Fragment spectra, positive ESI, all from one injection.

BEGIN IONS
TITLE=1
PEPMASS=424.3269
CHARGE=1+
79.964 19
83.086 26
85.101 263 C6H13+
87.977 25
89.060 999 C4H9O2+
99.117 51 C7H15+
107.070 35
117.091 37
133.086 551 C6H13O3+
151.097 63 C6H15O4+
152.965 28
177.112 101 C8H17O4+
184.889 45
185.190 38
195.123 44 C8H19O5+
205.108 22
208.188 19
229.216 61 C14H29O2+
237.889 23
239.149 406 C10H23O6+
249.878 35
273.244 26
379.306 372 C20H43O6+
379.344 13
424.330 48 precursor
END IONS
Ion formula probably C21H46NO7+. Confidence 0.58. It comes off at 10.8 min.
Ranked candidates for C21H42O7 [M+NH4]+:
CCCCCCCCCCOCCOCCOCCOCCOCCOC=O (in silico) 0.13
not listed 0.87

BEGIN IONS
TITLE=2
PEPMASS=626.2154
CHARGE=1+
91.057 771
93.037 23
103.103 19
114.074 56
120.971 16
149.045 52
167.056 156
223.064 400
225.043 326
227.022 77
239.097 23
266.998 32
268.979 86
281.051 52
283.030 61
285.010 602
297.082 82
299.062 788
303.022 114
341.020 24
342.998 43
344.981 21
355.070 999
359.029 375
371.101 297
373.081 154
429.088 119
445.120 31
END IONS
Reads as siloxane background ion. Confidence 0.95. It comes off at 11.0 min.

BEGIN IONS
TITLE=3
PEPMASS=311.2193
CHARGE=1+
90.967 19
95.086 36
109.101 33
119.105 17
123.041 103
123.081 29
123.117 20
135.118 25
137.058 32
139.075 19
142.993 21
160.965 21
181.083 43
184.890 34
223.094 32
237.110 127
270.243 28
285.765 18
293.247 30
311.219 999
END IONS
Ion formula probably C16H32NaO4+. This scan alone may not settle the call. It comes off at 10.8 min.

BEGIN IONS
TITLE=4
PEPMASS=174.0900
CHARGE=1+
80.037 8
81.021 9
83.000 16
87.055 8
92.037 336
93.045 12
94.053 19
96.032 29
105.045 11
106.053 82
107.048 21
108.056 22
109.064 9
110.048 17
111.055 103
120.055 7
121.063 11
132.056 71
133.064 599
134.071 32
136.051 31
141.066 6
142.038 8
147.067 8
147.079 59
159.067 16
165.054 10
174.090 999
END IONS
By mass alone: 134.071 C7H8N3+, 132.056 C7H6N3+. It comes off at 11.0 min.

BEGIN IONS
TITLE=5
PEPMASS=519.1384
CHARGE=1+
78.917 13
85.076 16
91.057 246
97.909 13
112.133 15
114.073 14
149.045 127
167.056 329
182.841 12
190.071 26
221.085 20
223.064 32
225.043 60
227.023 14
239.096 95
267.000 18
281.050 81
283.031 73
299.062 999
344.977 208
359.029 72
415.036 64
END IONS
Reads as siloxane background ion. Confidence 0.95. It comes off at 11.2 min.

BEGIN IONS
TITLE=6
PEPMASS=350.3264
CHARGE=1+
83.086 26
85.101 541 C6H13+
87.044 34
89.060 696
99.117 58 C7H15+
101.060 28
107.071 59 C4H11O3+
113.133 47 C8H17+
127.112 19
133.086 216
151.097 999 C6H15O4+
160.141 19
185.153 25
227.201 28
304.262 107
309.204 183
333.300 217 C19H41O4+
END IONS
[M+NH4]+ of C19H40O4; a weak lead is 2-[2-(2-tridecoxyethoxy)ethoxy]ethanol, CCCCCCCCCCCCCOCCOCCOCCO or something close to it. Likely class: Organooxygen compounds. Confidence 0.57. It comes off at 10.9 min.
Ranked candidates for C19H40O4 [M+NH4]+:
2-[2-(2-tridecoxyethoxy)ethoxy]ethanol, CCCCCCCCCCCCCOCCOCCOCCO 0.57
not listed 0.43

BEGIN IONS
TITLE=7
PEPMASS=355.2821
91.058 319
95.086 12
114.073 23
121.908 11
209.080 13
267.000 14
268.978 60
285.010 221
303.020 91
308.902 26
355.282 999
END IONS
The ion is C19H40NaO4+. Another ion of the same compound would help confirm this. It comes off at 10.9 min.

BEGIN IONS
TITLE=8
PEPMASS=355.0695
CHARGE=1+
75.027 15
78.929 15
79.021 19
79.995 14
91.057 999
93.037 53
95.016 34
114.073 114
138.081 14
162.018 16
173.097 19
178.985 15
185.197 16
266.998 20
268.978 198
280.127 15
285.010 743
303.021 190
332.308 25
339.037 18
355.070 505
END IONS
Reads as siloxane background ion. Confidence 0.95. It comes off at 11.2 min.

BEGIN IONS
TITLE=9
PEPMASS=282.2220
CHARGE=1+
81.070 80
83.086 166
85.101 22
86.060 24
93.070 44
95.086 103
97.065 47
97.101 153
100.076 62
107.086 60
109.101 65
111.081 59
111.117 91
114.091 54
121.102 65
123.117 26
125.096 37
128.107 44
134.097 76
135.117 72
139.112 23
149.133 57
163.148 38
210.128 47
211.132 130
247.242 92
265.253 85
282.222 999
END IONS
By mass alone: 163.148 C12H19+, 149.133 C11H17+, 135.117 C10H15+, 134.097 C9H12N+, 123.117 C9H15+, 121.102 C9H13+, 111.117 C8H15+, 109.101 C8H13+, 107.086 C8H11+, 97.101 C7H13+, 95.086 C7H11+, 93.070 C7H9+, 85.101 C6H13+, 83.086 C6H11+, 81.070 C6H9+. It comes off at 11.2 min.

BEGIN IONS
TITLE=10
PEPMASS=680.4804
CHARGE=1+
184.074 21
210.983 16
298.092 16
327.078 158 C18H16O4P+
373.008 18
383.141 298 C22H24O4P+
425.174 16
439.204 619 C26H32O4P+
495.266 999 C30H40O4P+
551.329 571 C34H48O4P+
607.392 559 C38H56O4P+
663.454 336 C42H64O4P+
END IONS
[M+NH4]+ of C42H63O4P, probably Tris(2,4-di-tert-butylphenyl)phosphate, CC(C)(C)c1ccc(OP(=O)(Oc2ccc(C(C)(C)C)cc2C(C)(C)C)Oc2ccc(C(C)(C)C)cc2C(C)(C)C)c(C(C)(C)C)c1. Likely class: Organic phosphoric acids and derivatives. Confidence 0.84. It comes off at 10.9 min.
Ranked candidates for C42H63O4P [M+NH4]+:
Tris(2,4-di-tert-butylphenyl)phosphate, CC(C)(C)c1ccc(OP(=O)(Oc2ccc(C(C)(C)C)cc2C(C)(C)C)Oc2ccc(C(C)(C)C)cc2C(C)(C)C)c(C(C)(C)C)c1 0.84
not listed 0.16

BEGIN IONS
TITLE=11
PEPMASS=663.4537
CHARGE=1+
95.086 31
191.075 20
210.057 23
327.078 268 C18H16O4P+
383.140 405 C22H24O4P+
439.203 548 C26H32O4P+
495.192 50
495.266 999 C30H40O4P+
522.463 87
551.329 526 C34H48O4P+
607.391 245 C38H56O4P+
663.454 65 precursor
END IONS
[M+H]+ of C42H63O4P, probably Tris(2,4-di-tert-butylphenyl)phosphate, CC(C)(C)c1ccc(OP(=O)(Oc2ccc(C(C)(C)C)cc2C(C)(C)C)Oc2ccc(C(C)(C)C)cc2C(C)(C)C)c(C(C)(C)C)c1. Likely class: Organic phosphoric acids and derivatives. Confidence 0.77. It comes off at 10.7 min.
Ranked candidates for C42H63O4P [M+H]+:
Tris(2,4-di-tert-butylphenyl)phosphate, CC(C)(C)c1ccc(OP(=O)(Oc2ccc(C(C)(C)C)cc2C(C)(C)C)Oc2ccc(C(C)(C)C)cc2C(C)(C)C)c(C(C)(C)C)c1 0.77
tris(3,5-ditert-butylphenyl) phosphate, CC(C)(C)c1cc(OP(=O)(Oc2cc(C(C)(C)C)cc(C(C)(C)C)c2)Oc2cc(C(C)(C)C)cc(C(C)(C)C)c2)cc(C(C)(C)C)c1 0.04
not listed 0.19

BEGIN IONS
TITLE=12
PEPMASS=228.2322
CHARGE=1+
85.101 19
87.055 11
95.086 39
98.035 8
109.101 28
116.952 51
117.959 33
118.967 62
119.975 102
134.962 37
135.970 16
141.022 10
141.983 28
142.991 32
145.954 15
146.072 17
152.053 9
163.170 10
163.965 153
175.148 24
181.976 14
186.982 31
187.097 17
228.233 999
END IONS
Reads as inorganic or metal-containing ion. Confidence 0.80. It comes off at 11.0 min.

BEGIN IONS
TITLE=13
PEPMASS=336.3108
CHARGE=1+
81.070 246 C6H9+
83.086 160 C6H11+
85.101 210 C6H13+
89.060 999
93.070 71 C7H9+
95.086 288 C7H11+
97.065 62 C6H9O+
97.101 148 C7H13+
99.117 38
100.076 52
107.071 84 C4H11O3+
107.086 57 C8H11+
109.101 150 C8H13+
111.080 42 C7H11O+
111.117 67 C8H15+
114.092 53
119.086 61 C9H11+
121.101 64 C9H13+
123.081 61 C8H11O+
123.117 76 C9H15+
133.086 294
133.102 79 C10H13+
135.117 59 C10H15+
149.133 37
151.097 718 C6H15O4+
161.133 54 C12H17+
301.290 64
319.291 164
END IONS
[M+NH4]+ of C18H38O4; probably Triethylene Glycol Monododecyl Ether, CCCCCCCCCCCCOCCOCCOCCO or a near isomer. Likely class: Organooxygen compounds. Confidence 0.78. It comes off at 10.9 min.
Ranked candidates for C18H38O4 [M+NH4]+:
Triethylene Glycol Monododecyl Ether, CCCCCCCCCCCCOCCOCCOCCO 0.78
2-[2-[2-(3-methylundecoxy)ethoxy]ethoxy]ethanol, CCCCCCCCC(C)CCOCCOCCOCCO 0.03
not listed 0.19

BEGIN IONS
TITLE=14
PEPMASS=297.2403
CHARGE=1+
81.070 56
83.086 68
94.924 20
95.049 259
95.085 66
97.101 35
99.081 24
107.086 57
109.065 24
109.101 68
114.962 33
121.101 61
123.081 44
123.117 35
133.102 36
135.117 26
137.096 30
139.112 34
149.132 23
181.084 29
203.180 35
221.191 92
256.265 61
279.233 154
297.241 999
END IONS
Ion formula probably C16H34NaO3+. Another ion of the same compound would help confirm this. It comes off at 10.7 min.

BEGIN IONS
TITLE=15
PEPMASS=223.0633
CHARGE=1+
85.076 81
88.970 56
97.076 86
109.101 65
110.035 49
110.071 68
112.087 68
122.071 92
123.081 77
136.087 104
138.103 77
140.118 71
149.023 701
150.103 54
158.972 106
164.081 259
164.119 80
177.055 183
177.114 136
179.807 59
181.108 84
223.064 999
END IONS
By mass alone: 136.087 C7H10N3+, 122.071 C6H8N3+, 110.071 C5H8N3+, 110.035 C4H4N3O+, 97.076 C5H9N2+, 85.076 C4H9N2+. It comes off at 11.2 min.

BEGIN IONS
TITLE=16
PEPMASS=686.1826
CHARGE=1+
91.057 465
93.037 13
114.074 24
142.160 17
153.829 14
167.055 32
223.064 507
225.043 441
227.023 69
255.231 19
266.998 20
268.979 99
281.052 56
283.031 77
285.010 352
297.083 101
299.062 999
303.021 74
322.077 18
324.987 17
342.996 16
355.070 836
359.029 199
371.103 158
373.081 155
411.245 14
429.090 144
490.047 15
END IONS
Reads as siloxane background ion. Confidence 0.95. It comes off at 11.0 min.

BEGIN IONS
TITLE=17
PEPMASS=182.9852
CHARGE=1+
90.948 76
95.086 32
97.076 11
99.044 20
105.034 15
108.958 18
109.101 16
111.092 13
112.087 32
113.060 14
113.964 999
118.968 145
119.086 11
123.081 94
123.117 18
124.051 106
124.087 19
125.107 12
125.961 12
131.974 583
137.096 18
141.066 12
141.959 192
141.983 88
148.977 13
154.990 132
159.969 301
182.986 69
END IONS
Reads as inorganic or metal-containing ion. This scan alone may not settle the call. Confidence 0.78. It comes off at 10.9 min.

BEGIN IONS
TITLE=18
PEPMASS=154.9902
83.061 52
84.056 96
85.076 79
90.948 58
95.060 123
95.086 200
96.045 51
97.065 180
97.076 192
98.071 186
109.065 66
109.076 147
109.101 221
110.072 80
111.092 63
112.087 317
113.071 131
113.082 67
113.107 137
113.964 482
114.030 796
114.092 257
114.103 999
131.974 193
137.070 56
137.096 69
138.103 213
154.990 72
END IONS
Unknown. It comes off at 10.9 min.

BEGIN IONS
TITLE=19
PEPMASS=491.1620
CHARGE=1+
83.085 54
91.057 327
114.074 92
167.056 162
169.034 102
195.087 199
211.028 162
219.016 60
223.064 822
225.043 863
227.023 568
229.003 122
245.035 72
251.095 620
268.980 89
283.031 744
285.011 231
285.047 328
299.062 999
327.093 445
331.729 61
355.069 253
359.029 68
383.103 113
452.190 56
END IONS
Reads as siloxane background ion. Confidence 0.95. It comes off at 11.2 min.

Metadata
Source given for the study: environmental samples
Mass spectrometer: Q Exactive
Material: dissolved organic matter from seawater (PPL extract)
Extract: solid phase extraction (PPL), methanol
Method: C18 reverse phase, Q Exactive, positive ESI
Data set: Lab ETNP 2017 and 2018
Keywords: DOM, marine metabolomes
